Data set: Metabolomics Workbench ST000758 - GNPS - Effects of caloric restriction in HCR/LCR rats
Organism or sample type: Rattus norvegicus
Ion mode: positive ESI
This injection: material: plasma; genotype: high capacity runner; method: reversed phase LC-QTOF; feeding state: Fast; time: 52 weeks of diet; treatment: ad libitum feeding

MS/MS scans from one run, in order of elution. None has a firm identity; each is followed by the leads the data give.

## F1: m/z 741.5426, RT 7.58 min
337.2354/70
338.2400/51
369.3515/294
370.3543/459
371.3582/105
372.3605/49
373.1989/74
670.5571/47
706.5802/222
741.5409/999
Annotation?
The ion is C47H74NaO5+. Another ion of the same compound would help confirm this.

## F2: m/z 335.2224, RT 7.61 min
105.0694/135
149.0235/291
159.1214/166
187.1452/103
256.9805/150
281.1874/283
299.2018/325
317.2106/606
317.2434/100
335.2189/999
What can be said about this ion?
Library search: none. Tentative formulas, best first: C20H31O4+ (35% of fragment height). Top candidate: [M+H]+ of C20H30O4. Assuming C20H31O4+: fragment formulas: 317.2106 C20H29O3+, 299.2018 C20H27O2+, 149.0235 C8H5O3+, 105.0694 C8H9+. Precursor loses 2 H2O to 299.2018.

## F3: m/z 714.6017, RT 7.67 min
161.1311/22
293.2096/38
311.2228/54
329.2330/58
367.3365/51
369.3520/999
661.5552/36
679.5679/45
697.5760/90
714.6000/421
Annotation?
A weak lead: CE 18:2;O3, C45H76O5, [M+NH4]+. (p = 0.54).
Assigned peaks: 714.6000 = C45H80NO5+ (precursor); 697.5760 = C45H77O5+; 679.5679 = C45H75O4+; 369.3520 = C27H45+; 367.3365 = C27H43+; 329.2330 = C18H33O5+; 311.2228 = C18H31O4+

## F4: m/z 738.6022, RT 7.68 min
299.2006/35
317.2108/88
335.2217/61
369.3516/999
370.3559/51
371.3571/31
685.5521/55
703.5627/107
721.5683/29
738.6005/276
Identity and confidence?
[M+NH4]+ of C47H76O5; a weak lead is CCCCCC(O)C=CC1C(O)CC(=O)C1CC=CCCCC(=O)OC1CCC2(C)C(=CCC3C2CCC2(C)C(C(C)CCCC(C)C)CCC32)C1 or something close to it. Class: Steroids and steroid derivatives. (p = 0.51).
Ranked candidates for C47H76O5 [M+NH4]+: CCCCCC(O)C=CC1C(O)CC(=O)C1CC=CCCCC(=O)OC1CCC2(C)C(=CCC3C2CCC2(C)C(C(C)CCCC(C)C)CCC32)C1 (0.30); other (0.70)
Assigned peaks: 738.6005 = C47H80NO5+ (precursor); 703.5627 = C47H75O4+; 685.5521 = C47H73O3+; 369.3516 = C27H45+; 335.2217 = C20H31O4+; 317.2108 = C20H29O3+

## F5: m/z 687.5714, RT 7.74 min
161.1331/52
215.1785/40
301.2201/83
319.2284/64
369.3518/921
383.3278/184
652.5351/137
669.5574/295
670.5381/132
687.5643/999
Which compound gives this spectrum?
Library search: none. Formula: undetermined. Precursor loses H2O + NH3 to 652.5351. Low-mass fragments fit 161.1331 C12H17+.

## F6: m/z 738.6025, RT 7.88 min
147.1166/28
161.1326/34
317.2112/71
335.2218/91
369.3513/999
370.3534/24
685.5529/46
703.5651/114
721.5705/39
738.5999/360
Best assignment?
[M+NH4]+ of C47H76O5; a weak lead is CCCCCC(O)C=CC1C(O)CC(=O)C1CC=CCCCC(=O)OC1CCC2(C)C(=CCC3C2CCC2(C)C(C(C)CCCC(C)C)CCC32)C1 or something close to it. (p = 0.51).
Ranked candidates for C47H76O5 [M+NH4]+: CCCCCC(O)C=CC1C(O)CC(=O)C1CC=CCCCC(=O)OC1CCC2(C)C(=CCC3C2CCC2(C)C(C(C)CCCC(C)C)CCC32)C1 (0.30); other (0.70)
Assigned peaks: 738.5999 = C47H80NO5+ (precursor); 703.5651 = C47H75O4+; 685.5529 = C47H73O3+; 369.3513 = C27H45+; 335.2218 = C20H31O4+; 317.2112 = C20H29O3+

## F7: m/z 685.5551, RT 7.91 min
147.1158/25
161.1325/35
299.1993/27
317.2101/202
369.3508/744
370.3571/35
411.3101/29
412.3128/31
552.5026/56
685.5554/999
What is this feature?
Ion formula probably C47H73O3+. (p = 0.57).
Ranked candidates: CCCCCC(O)C=CC1C(=O)C=CC1CC=CCCCC(=O)OC1CCC2(C)C(=CCC3C2CCC2(C)C(C(C)CCCC(C)C)CCC32)C1 as [M+H-H2O]+ (0.12); CCCCCC=CC=C1C(=O)C=CC1CC=CCCCC(=O)OC1CCC2(C)C(=CCC3C2CCC2(C)C(C(C)CCCC(C)C)CCC32)C1 as [M+H]+ (in silico) (0.05); CCCCCC(O)C=CC1C(O)CC(=O)C1CC=CCCCC(=O)OC1CCC2(C)C(=CCC3C2CCC2(C)C(C(C)CCCC(C)C)CCC32)C1 as [M+H-2H2O]+ (0.05); other (0.78)
Assigned peaks: 685.5554 = C47H73O3+ (precursor); 369.3508 = C27H45+; 317.2101 = C20H29O3+; 161.1325 = C12H17+

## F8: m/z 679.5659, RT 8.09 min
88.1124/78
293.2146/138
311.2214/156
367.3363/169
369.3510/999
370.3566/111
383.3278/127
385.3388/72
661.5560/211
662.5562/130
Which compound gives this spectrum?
Ion formula probably C45H75O4+. Another ion of the same compound would help confirm this. (p = 0.85).
Assigned peaks: 661.5560 = C45H73O3+; 369.3510 = C27H45+; 367.3363 = C27H43+; 311.2214 = C18H31O4+

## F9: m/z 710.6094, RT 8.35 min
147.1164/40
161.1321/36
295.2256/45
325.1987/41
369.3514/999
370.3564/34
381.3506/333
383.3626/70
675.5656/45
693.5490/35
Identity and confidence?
Ion formula probably C46H80NO4+. Class: Steroids and steroid derivatives. (p = 0.67).
Ranked candidates for C46H76O4 [M+NH4]+: CCC=CCC=CCC=CCC=CCCCCCCCCCCCCC(=O)OC(C=CCC=CCC=CCC)CCCCCCCCC(=O)O (0.07); CCC=CCC=CCC=CCC=CCCCCCCCCCCC(=O)OC(C=CCC=CCC=CCCCCC)CCCCCCCC(=O)O (0.04); other (0.89)
Assigned peaks: 381.3506 = C28H45+; 369.3514 = C27H45+; 295.2256 = C18H31O3+; 147.1164 = C11H15+

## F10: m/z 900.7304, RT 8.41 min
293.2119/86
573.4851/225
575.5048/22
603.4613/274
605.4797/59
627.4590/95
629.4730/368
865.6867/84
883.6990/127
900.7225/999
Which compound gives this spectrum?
The ion is C55H98NO8+. Class: Glycerolipids. (p = 0.90).
Assigned peaks: 900.7225 = C55H98NO8+ (precursor); 883.6990 = C55H95O8+; 865.6867 = C55H93O7+; 627.4590 = C39H63O6+; 605.4797 = C37H65O6+; 603.4613 = C37H63O6+; 575.5048 = C37H67O4+; 573.4851 = C37H65O4+; 293.2119 = C18H29O3+

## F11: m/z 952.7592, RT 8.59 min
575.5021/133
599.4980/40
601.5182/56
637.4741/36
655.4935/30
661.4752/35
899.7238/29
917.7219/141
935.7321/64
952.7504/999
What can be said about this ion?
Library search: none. Formula: undetermined. Precursor loses NH3 to 935.7321, H2O + NH3 to 917.7219.

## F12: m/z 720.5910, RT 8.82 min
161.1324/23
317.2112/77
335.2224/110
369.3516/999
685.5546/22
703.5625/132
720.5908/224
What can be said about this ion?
[M+NH4]+ of C47H74O4; best candidate, uncertain: CCCCCC(O)C=CC1C(=O)C=CC1CC=CCCCC(=O)OC1CCC2(C)C(=CCC3C2CCC2(C)C(C(C)CCCC(C)C)CCC32)C1. Class: Steroids and steroid derivatives. (p = 0.62).
Ranked candidates for C47H74O4 [M+NH4]+: CCCCCC(O)C=CC1C(=O)C=CC1CC=CCCCC(=O)OC1CCC2(C)C(=CCC3C2CCC2(C)C(C(C)CCCC(C)C)CCC32)C1 (0.62); other (0.38)
Assigned peaks: 720.5908 = C47H78NO4+ (precursor); 703.5625 = C47H75O4+; 369.3516 = C27H45+; 335.2224 = C20H31O4+; 317.2112 = C20H29O3+

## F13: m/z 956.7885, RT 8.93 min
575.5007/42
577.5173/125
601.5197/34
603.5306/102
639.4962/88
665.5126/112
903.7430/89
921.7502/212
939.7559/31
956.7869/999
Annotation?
Ion formula probably C59H106NO8+.
Assigned peaks: 956.7869 = C59H106NO8+ (precursor); 921.7502 = C59H101O7+; 903.7430 = C59H99O6+; 639.4962 = C41H67O5+; 601.5197 = C39H69O4+; 577.5173 = C37H69O4+; 575.5007 = C37H67O4+

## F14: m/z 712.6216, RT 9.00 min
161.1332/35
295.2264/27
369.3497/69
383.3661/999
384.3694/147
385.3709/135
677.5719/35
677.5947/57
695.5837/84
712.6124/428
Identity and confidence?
Ion formula probably C46H82NO4+. (p = 0.54).
Assigned peaks: 383.3661 = C28H47+; 369.3497 = C27H45+

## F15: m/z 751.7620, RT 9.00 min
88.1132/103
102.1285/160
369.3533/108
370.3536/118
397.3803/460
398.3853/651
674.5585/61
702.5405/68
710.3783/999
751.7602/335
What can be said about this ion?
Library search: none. Formula: undetermined. Low-mass fragments fit 102.1285 C6H16N+, 88.1132 C5H14N+.

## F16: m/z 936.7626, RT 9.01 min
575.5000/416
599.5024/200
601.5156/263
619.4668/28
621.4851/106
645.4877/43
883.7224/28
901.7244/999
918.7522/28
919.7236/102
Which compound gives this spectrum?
Ion formula probably C59H102NO7+.
Assigned peaks: 901.7244 = C59H97O6+; 621.4851 = C41H65O4+; 601.5156 = C39H69O4+; 599.5024 = C39H67O4+; 575.5000 = C37H67O4+

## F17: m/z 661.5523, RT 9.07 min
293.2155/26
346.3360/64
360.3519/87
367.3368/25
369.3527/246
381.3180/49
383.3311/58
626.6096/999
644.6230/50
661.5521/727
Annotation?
Ion formula probably C45H73O3+.

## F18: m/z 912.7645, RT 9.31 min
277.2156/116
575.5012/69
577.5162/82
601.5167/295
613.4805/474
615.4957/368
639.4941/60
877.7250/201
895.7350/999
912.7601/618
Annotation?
Ion formula probably C57H102NO7+.
Assigned peaks: 912.7601 = C57H102NO7+ (precursor); 895.7350 = C57H99O7+; 877.7250 = C57H97O6+; 615.4957 = C39H67O5+; 613.4805 = C39H65O5+; 601.5167 = C39H69O4+; 577.5162 = C37H69O4+; 575.5012 = C37H67O4+; 277.2156 = C18H29O2+

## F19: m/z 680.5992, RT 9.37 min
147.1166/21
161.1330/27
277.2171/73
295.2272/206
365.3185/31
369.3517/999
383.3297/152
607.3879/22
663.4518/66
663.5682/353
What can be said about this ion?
[M+NH4]+ of C45H74O3; a weak lead is CCCc1oc(CCCCCCCCC(=O)OC2CCC3(C)C(=CCC4C3CCC3(C)C(C(C)CCCC(C)C)CCC43)C2)c(C)c1C or something close to it. Class: Steroids and steroid derivatives. (p = 0.53).
Ranked candidates for C45H74O3 [M+NH4]+: CCCCCc1oc(CCCCCCC(=O)OC2CCC3(C)C(=CCC4C3CCC3(C)C(C(C)CCCC(C)C)CCC43)C2)c(C)c1C (0.14); CCCc1oc(CCCCCCCCC(=O)OC2CCC3(C)C(=CCC4C3CCC3(C)C(C(C)CCCC(C)C)CCC43)C2)c(C)c1C (0.10); other (0.76)
Assigned peaks: 663.5682 = C45H75O3+; 383.3297 = C27H43O+; 369.3517 = C27H45+; 295.2272 = C18H31O3+; 277.2171 = C18H29O2+

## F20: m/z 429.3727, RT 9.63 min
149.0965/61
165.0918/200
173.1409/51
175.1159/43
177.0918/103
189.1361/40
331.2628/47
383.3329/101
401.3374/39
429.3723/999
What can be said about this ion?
The ion is C29H49O2+. A better scan would help confirm this. (p = 0.93).
Assigned peaks: 429.3723 = C29H49O2+ (precursor); 383.3329 = C27H43O+; 331.2628 = C22H35O2+; 177.0918 = C11H13O2+; 165.0918 = C10H13O2+; 149.0965 = C10H13O+

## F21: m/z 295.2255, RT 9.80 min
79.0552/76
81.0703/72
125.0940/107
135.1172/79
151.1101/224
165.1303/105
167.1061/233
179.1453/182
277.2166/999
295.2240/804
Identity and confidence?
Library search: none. Tentative formulas, best first: C18H31O3+ (47% of fragment height). Top candidate: [M+H]+ of C18H30O3. Assuming C18H31O3+: fragment formulas: 277.2166 C18H29O2+, 167.1061 C10H15O2+, 135.1172 C10H15+, 81.0703 C6H9+, 79.0552 C6H7+. Precursor loses H2O to 277.2166.

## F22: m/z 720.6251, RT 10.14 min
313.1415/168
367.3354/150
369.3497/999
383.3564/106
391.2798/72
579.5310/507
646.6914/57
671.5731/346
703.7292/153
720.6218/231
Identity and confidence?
C48H82NO3+; most likely C48H78O3 as [M+NH4]+. No structure assigned. A better scan would help confirm this. (p = 0.72).
Assigned peaks: 720.6218 = C48H82NO3+ (precursor); 671.5731 = C47H75O2+; 383.3564 = C27H45N+•; 369.3497 = C27H45+; 367.3354 = C27H43+

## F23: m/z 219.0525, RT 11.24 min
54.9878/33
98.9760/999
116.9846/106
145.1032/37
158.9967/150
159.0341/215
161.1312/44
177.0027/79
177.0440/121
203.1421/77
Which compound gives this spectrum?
Likely metal adduct ion. (p = 0.60)

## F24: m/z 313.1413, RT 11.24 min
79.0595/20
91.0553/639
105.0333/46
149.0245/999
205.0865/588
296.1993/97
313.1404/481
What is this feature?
[M+H]+ of C19H20O4; probably Benzyl butyl phthalate, CCCCOC(=O)c1ccccc1C(=O)OCc1ccccc1 or a near isomer. Class: Benzene and substituted derivatives. (p = 0.81).
Ranked candidates for C19H20O4 [M+H]+: Benzyl butyl phthalate, CCCCOC(=O)c1ccccc1C(=O)OCc1ccccc1 (0.45); other (0.55)
Assigned peaks: 313.1404 = C19H21O4+ (precursor); 205.0865 = C12H13O3+; 149.0245 = C8H5O3+; 105.0333 = C7H5O+; 91.0553 = C7H7+

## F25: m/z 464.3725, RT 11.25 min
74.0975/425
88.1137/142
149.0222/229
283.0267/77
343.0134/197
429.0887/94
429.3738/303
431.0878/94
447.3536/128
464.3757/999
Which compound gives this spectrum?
Ion formula probably C28H50NO4+. A better scan would help confirm this.

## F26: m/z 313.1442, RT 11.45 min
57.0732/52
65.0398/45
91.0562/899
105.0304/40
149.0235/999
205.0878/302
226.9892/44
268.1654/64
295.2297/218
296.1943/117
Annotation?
The ion is C19H21O4+. A better scan would help confirm this.

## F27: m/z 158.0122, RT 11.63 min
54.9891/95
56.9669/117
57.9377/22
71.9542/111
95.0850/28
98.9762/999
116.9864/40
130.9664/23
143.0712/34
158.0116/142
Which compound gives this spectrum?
Likely inorganic or metal-containing ion. (p = 0.80)

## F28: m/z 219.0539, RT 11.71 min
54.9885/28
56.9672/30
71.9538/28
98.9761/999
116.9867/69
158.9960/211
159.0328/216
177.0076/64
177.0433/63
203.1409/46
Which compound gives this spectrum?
Likely metal adduct ion. (p = 0.60)

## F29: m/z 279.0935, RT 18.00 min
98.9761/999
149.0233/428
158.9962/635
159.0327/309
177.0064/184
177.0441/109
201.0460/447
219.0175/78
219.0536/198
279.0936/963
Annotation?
The ion is C18H16OP+. Some main peaks are unassigned, so the spectrum may be mixed.

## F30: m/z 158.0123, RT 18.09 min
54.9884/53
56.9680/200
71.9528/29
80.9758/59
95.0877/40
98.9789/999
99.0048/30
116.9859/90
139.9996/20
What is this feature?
Likely inorganic or metal-containing ion. (p = 0.80)
